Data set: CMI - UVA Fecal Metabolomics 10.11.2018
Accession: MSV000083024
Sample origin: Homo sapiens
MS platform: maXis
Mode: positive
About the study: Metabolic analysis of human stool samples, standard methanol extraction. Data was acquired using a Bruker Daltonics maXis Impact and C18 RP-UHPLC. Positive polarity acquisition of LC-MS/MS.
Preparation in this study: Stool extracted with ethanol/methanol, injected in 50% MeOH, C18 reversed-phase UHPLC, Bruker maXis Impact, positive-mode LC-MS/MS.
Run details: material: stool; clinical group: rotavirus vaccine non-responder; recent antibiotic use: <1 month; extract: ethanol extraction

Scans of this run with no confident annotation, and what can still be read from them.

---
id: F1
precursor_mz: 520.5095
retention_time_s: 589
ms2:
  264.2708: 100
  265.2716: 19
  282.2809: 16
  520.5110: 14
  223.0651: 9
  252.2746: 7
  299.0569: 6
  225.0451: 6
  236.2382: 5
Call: The ion is C34H66NO2+. This scan alone may not settle the call.

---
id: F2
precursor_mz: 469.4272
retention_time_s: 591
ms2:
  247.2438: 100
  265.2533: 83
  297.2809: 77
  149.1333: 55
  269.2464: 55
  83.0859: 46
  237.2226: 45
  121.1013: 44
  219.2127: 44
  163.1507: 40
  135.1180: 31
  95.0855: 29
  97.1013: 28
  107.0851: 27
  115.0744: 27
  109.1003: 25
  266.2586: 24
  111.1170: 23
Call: Likely formula C29H56O4 ([M+H]+, ion C29H57O4+).

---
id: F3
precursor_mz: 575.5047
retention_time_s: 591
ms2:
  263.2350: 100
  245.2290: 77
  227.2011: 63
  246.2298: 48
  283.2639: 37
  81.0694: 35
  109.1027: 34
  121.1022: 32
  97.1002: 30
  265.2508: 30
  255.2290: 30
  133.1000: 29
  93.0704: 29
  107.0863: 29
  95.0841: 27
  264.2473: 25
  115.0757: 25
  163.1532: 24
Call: Tentative composition C37H67O4+.

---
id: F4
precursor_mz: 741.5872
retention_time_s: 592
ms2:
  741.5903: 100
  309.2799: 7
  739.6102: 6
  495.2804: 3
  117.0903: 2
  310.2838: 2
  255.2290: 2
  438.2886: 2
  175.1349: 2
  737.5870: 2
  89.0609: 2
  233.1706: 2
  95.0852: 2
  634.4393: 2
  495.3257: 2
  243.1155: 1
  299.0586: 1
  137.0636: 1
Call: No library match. No formula scored well. Small ions: 95.0852 C7H11+.

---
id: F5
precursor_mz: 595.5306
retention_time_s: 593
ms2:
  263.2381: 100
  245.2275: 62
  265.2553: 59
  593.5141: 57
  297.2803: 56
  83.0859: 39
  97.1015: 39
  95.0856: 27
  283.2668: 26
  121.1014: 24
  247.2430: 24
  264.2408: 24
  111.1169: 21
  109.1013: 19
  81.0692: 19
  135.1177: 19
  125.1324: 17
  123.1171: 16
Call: Tentative composition C37H71O5+.
Peaks:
81.0692: C6H9+
83.0859: C6H11+
95.0856: C7H11+
97.1015: C7H13+
109.1013: C8H13+
111.1169: C8H15+
121.1014: C9H13+
123.1171: C9H15+
125.1324: C9H17+
135.1177: C10H15+
245.2275: C18H29+
247.2430: C18H31+
263.2381: C18H31O+
297.2803: C19H37O2+

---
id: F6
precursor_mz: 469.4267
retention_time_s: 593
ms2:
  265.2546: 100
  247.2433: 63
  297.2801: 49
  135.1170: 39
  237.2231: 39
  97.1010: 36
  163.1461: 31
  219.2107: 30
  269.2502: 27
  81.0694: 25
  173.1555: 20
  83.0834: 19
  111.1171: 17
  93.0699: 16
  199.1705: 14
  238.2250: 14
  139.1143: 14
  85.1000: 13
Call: Likely formula C29H56O4 ([M+H]+, ion C29H57O4+).

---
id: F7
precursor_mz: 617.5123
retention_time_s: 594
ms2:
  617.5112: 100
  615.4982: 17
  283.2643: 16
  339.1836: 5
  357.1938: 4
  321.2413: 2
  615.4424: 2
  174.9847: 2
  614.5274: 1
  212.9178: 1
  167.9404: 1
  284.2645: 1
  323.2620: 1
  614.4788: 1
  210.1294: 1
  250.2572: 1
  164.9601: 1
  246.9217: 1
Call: Tentative composition C37H70NaO5+. This ion alone may not settle the call.

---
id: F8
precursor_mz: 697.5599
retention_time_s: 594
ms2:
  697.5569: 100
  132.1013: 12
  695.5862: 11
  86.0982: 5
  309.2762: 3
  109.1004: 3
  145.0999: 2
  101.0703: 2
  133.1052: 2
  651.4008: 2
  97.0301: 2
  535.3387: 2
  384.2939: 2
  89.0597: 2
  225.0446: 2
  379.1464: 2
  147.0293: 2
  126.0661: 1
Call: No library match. No formula scored well. Small ions: 126.0661 C5H8N3O+, 89.0597 C4H9O2+.
